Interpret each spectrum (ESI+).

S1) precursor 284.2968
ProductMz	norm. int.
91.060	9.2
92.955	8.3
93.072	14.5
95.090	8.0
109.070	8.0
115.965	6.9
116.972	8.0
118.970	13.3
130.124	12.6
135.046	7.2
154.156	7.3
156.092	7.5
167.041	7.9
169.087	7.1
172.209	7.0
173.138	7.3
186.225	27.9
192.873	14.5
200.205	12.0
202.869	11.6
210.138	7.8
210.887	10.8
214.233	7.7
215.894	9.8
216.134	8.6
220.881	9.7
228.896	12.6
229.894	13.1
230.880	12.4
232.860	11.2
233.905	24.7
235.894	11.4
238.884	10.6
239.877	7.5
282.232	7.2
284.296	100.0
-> Ion formula probably C18H38NO+. A better scan would help confirm this. Some main peaks are unassigned, so the spectrum may be mixed. Observed at 529 s.

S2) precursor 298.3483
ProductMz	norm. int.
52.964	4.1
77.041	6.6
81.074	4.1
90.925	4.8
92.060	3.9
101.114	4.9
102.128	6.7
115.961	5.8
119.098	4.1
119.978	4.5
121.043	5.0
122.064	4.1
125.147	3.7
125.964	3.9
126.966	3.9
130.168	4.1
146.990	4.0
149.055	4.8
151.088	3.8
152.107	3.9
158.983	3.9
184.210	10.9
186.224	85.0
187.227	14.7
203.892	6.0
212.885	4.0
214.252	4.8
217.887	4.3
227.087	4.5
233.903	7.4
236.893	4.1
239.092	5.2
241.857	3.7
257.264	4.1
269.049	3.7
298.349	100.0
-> Ion formula probably C20H44N+. (p = 0.54). Observed at 510 s.
Peaks: 102.128: C6H16N+ loss of C14H28 | 186.224: C12H28N+ loss of C8H16 | 214.252: C14H32N+ loss of C6H12 | 298.349: precursor

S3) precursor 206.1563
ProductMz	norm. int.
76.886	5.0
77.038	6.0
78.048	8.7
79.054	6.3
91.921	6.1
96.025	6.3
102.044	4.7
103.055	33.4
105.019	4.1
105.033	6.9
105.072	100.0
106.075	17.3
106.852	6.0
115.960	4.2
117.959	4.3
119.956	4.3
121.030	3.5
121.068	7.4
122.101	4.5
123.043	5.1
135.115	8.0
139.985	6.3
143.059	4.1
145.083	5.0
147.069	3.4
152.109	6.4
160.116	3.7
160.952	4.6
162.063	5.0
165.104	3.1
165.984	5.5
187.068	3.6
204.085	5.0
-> Ion formula C13H20NO+; adduct and structure open. A better scan would help confirm this. Some main peaks are unassigned, so the spectrum may be mixed. Observed at 483 s.

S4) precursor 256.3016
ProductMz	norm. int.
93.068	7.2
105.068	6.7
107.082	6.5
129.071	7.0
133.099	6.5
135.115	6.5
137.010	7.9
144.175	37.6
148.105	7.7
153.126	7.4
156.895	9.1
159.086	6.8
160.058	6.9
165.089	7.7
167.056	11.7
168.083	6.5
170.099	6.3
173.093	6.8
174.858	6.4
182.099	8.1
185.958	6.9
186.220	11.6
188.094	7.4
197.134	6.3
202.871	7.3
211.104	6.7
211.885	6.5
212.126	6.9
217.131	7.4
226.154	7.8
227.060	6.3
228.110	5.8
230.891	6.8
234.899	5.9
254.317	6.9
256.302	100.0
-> Ion formula probably C17H38N+. A better scan would help confirm this. Observed at 463 s.

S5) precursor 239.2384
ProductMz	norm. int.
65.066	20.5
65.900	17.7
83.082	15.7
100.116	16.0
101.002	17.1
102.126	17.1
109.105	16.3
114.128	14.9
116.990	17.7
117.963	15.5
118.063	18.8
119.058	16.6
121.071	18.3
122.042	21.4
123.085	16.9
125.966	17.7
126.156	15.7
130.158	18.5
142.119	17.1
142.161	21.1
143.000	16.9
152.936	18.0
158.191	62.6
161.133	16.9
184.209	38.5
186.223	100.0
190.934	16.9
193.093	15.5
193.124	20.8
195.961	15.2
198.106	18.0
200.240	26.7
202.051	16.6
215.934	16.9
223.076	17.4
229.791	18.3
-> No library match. No formula scored well. Observed at 517 s.

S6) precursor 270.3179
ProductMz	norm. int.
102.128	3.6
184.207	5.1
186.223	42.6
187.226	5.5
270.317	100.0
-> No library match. Formula candidates: C18H40N+ (74% of fragment height). Low-mass fragments fit 102.128 C6H16N+. Observed at 543 s.

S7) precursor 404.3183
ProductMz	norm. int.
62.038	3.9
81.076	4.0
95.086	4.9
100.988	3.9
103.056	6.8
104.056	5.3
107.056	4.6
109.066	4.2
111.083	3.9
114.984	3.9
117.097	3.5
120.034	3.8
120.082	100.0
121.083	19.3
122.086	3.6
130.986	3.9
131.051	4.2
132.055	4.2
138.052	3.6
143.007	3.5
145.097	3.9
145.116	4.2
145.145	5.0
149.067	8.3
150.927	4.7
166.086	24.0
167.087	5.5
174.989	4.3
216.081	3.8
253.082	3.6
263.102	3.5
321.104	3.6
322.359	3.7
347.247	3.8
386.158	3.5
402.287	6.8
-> [M+H]+ of C25H41NO3; probably Phe-C16:0, CCCCCCCCCCCCCCCC(=O)NC(Cc1ccccc1)C(=O)O or a near isomer. (p = 0.74). Observed at 507 s.
Peaks: 95.086: C7H11+ | 109.066: C7H9O+ | 120.082: C8H10N+ | 131.051: C9H7O+ | 166.086: C9H12NO2+
Structure candidates for C25H41NO3 [M+H]+, most likely first: Phe-C16:0, CCCCCCCCCCCCCCCC(=O)NC(Cc1ccccc1)C(=O)O (0.43) | something else (0.57)

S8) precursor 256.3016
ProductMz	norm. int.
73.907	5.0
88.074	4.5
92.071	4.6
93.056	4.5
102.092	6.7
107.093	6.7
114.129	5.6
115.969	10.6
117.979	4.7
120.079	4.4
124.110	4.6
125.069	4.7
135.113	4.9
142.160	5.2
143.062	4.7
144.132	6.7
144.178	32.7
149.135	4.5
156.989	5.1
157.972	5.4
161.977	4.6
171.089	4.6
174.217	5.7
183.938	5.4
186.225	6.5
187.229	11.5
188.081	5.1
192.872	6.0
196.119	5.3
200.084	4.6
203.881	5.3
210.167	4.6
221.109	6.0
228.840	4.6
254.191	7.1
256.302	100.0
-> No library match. No formula scored well. Low-mass fragments fit 142.160 C9H20N+, 114.129 C7H16N+. Observed at 495 s.

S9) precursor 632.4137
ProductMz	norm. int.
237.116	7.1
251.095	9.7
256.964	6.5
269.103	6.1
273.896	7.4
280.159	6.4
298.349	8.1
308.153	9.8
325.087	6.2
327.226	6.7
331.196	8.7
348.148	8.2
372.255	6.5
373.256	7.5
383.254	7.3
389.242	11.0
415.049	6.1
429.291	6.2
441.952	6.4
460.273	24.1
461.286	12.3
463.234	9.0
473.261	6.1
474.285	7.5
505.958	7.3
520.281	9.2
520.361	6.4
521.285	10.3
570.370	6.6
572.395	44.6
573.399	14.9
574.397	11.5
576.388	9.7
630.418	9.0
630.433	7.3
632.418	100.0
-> Ion formula probably C34H59NNaO8+. A better scan would help confirm this. (p = 0.73). Observed at 521 s.
Peaks: 269.103: C13H17O6+ | 298.349: C20H44N+ | 327.226: C20H32NaO2+ | 383.254: C23H36NaO3+ | 463.234: C23H36NaO8+ loss of C11H23N | 474.285: C25H41NNaO6+ loss of C9H18O2 | 632.418: precursor

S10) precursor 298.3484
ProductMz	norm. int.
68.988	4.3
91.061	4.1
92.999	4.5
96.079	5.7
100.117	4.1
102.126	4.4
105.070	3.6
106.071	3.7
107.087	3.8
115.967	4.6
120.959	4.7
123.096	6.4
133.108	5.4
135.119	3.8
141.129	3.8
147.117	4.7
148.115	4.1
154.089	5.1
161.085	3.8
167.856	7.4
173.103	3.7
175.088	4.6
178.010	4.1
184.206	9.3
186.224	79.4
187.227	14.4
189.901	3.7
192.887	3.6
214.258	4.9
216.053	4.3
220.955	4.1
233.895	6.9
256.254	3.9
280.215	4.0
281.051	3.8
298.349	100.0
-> Ion formula probably C20H44N+. (p = 0.66). Observed at 478 s.
Peaks: 184.206: C12H26N+ loss of C8H18 | 186.224: C12H28N+ loss of C8H16 | 298.349: precursor

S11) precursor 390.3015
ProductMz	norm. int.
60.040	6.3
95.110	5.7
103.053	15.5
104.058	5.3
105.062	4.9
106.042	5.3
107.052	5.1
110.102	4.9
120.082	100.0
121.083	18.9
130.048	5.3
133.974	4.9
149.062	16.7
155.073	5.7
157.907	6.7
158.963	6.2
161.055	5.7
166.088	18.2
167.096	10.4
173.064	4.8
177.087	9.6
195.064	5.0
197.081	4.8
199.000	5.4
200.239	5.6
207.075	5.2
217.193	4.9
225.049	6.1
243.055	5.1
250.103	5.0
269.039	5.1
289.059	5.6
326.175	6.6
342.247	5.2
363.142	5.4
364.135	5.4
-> [M+H]+ of C24H39NO3; probably Phe-C15:0, CCCCCCCCCCCCCCC(=O)NC(Cc1ccccc1)C(=O)O or a near isomer. (p = 0.74). Observed at 487 s.
Peaks: 103.053: C8H7+ | 120.082: C8H10N+ | 130.048: C5H8NO3+ | 166.088: C9H12NO2+ | 200.239: C13H30N+ loss of C11H10O3 | 217.193: C16H25+ loss of C8H15NO3 | 342.247: C22H32NO2+ loss of C2H8O
Structure candidates for C24H39NO3 [M+H]+, most likely first: Phe-C15:0, CCCCCCCCCCCCCCC(=O)NC(Cc1ccccc1)C(=O)O (0.31) | something else (0.69)

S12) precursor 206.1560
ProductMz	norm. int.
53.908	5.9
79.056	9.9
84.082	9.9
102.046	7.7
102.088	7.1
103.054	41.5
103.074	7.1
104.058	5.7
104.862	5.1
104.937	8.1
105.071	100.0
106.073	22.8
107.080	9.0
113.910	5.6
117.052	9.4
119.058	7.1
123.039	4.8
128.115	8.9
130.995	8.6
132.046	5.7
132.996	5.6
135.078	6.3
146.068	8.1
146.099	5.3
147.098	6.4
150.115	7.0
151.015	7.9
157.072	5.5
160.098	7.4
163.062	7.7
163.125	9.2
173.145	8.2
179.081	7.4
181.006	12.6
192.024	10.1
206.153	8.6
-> Ion formula C13H20NO+; adduct and structure open. A better scan would help confirm this. (p = 0.96). Observed at 514 s.
Peaks: 84.082: C5H10N+ loss of C8H10O | 103.054: C8H7+ loss of C5H13NO | 105.071: C8H9+ loss of C5H11NO | 206.153: precursor

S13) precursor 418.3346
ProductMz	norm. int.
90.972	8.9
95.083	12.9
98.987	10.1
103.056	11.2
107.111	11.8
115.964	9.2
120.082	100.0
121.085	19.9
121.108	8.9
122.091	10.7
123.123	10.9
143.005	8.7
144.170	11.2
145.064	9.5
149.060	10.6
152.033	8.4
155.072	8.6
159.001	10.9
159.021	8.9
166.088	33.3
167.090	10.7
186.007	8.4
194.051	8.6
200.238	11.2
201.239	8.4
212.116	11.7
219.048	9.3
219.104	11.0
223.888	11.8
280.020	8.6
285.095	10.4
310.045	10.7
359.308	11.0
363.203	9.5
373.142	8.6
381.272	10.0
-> Ion C26H44NO3+, likely [M+H]+ of C26H43NO3; structure open. Observed at 525 s.

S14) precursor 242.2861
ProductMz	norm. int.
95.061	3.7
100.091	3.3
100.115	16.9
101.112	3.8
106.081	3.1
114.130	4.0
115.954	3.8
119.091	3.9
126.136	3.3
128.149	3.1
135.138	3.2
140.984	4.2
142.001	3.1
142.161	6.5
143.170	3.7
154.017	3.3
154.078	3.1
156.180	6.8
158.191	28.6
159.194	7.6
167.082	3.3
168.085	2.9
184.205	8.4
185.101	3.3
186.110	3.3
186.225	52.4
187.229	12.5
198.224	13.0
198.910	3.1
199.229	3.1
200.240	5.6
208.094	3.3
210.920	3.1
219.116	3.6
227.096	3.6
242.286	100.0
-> Ion formula C16H36N+; adduct and structure open. A better scan would help confirm this. Observed at 513 s.

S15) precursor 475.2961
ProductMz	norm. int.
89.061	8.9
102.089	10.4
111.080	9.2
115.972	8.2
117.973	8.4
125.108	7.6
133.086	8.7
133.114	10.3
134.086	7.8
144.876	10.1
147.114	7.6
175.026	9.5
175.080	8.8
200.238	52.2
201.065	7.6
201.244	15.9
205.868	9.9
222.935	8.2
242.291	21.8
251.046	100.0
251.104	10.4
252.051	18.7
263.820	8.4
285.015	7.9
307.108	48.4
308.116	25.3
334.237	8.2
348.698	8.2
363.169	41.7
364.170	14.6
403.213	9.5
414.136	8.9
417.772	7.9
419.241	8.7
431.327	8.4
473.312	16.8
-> Ion formula probably C28H44O4P+. Likely class: Organic phosphoric acids and derivatives. (p = 0.57). Observed at 535 s.
Peaks: 111.080: C7H11O+ | 307.108: C16H20O4P+ loss of C12H24 | 363.169: C20H28O4P+ loss of C8H16
Structure candidates for C28H43O4P [M+H]+, most likely first: CC(C)(C)CC(C)(C)c1ccc(OP(=O)(O)Oc2ccc(C(C)(C)CC(C)(C)C)cc2)cc1 (0.30) | bis(4-tert-butylphenyl) 2-ethylhexyl phosphate, CCCCC(CC)COP(=O)(Oc1ccc(C(C)(C)C)cc1)Oc1ccc(C(C)(C)C)cc1 (0.10) | bis(2,4-ditert-butylphenyl) hydrogen phosphate, CC(C)(C)c1ccc(OP(=O)(O)Oc2ccc(C(C)(C)C)cc2C(C)(C)C)c(C(C)(C)C)c1 (0.05) | something else (0.55)

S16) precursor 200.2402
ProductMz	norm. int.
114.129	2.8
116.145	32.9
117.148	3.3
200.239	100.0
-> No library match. No formula scored well. Low-mass fragments fit 116.145 C7H18N+, 114.129 C7H16N+. Observed at 468 s.

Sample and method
Source given for the study: environmental samples
Mass spectrometer: maXis
Preparation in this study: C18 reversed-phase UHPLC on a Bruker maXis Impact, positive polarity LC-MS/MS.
Material: bacterial isolate
Setting: cave
Project: Cave Bacteria Metabolic Profiling
Keywords: Cave Bacteria
Repository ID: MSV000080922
